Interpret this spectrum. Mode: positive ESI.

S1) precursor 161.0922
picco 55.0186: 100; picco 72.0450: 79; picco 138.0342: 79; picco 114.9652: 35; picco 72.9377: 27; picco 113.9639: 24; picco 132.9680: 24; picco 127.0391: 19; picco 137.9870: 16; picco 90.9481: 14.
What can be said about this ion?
Ion C6H13N2O3+, likely [M+NH4]+ of C6H9NO3; structure open. Much of the strong signal is not assigned to this ion. RT 27 s.

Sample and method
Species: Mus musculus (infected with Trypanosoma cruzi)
Mass spectrometer: Q Exactive
Method: polar C18, positive mode, Q Exactive
Material: blood plasma
Health: chronic Chagas disease
Latitude and longitude as deposited: 35.19 N, 97.44 W
Extract: methanol (100%)
Treatment: carnitine
Title: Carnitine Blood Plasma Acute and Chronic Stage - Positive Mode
